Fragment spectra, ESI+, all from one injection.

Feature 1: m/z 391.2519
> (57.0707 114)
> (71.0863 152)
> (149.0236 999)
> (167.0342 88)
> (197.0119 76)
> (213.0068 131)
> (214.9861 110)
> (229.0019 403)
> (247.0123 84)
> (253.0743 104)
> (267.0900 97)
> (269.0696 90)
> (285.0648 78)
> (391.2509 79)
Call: Low-mass fragments fit 149.0236 C8H5O3+, 71.0863 C5H11+. Often a marker: 149.0236 (phthalate); isomers are possible. Observed at 38.0 min.

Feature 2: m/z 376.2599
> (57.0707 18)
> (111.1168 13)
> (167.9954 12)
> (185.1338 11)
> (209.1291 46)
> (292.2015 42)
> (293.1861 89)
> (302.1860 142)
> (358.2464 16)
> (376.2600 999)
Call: Composition C21H34N3O3+; not identified further. Observed at 38.8 min.

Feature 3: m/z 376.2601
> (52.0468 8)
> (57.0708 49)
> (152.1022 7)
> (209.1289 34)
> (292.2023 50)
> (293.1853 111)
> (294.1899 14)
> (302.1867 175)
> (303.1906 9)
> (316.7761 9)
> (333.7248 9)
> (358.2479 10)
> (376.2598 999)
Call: Composition C21H34N3O3+; not identified further. Observed at 39.3 min.

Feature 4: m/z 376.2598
> (57.0706 67) = C4H9+
> (128.8335 15)
> (146.9523 15)
> (209.1276 33)
> (283.3042 15)
> (292.2030 65) = C16H26N3O2+ (loss of C5H8O)
> (293.1851 121)
> (302.1886 135) = C17H24N3O2+ (loss of C4H10O)
> (376.2602 999) = precursor
Call: Tentative composition C21H34N3O3+. The call may need more than this one scan. Confidence 0.61. Observed at 40.0 min.
Possible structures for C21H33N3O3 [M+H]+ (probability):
  CC(C)(C)C(=O)Nc1cc(NC(=O)C(C)(C)C)cc(NC(=O)C(C)(C)C)c1 (27%)
  N-[3,5-bis(2-methylbutanoylamino)phenyl]-2-methylbutanamide, CCC(C)C(=O)Nc1cc(NC(=O)C(C)CC)cc(NC(=O)C(C)CC)c1 (6%)
  something else (67%)

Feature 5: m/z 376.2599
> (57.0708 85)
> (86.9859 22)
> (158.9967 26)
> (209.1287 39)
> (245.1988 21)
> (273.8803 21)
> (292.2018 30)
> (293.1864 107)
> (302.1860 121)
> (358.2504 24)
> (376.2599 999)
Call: Composition C21H34N3O3+; not identified further. Observed at 40.4 min.

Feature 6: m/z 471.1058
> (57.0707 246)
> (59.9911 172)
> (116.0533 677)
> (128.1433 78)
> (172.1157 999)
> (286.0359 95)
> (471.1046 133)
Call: Probably not a sample metabolite as such: aluminium adduct ion, AlC17H25O12Na+. Confidence 0.61. Observed at 41.5 min.

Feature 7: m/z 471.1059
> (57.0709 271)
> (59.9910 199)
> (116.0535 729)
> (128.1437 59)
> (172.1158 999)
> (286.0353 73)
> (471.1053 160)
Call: Probably not a sample metabolite as such: aluminium adduct ion, AlC17H25O12Na+. Confidence 0.61. Observed at 42.1 min.

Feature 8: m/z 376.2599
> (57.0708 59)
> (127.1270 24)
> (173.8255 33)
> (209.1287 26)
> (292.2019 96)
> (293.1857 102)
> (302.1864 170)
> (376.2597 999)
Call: Tentative composition C21H34N3O3+. The call may need more than this one scan. Observed at 42.8 min.

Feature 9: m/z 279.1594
> (57.0707 131) = C4H9+
> (149.0236 999) = C8H5O3+ (loss of C8H18O)
> (239.0820 113)
Call: C16H23O4+; most likely C16H22O4 as [M+H]+. No structure assigned. Confidence 0.99. Observed at 43.3 min.
Possible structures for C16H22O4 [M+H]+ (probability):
  Dibutyl phthalate, CCCCOC(=O)c1ccccc1C(=O)OCCCC (30%)
  Diisobutyl phthalate, CC(C)COC(=O)c1ccccc1C(=O)OCC(C)C (11%)
  something else (59%)

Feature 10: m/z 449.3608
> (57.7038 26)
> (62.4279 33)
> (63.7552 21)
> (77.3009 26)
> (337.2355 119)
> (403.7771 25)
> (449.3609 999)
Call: Composition C26H50NaO4+; not identified further. This ion alone may not settle the call. Observed at 44.1 min.

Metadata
Source given for the study: environmental samples
Method: hydroxyl derivatization
Dataset: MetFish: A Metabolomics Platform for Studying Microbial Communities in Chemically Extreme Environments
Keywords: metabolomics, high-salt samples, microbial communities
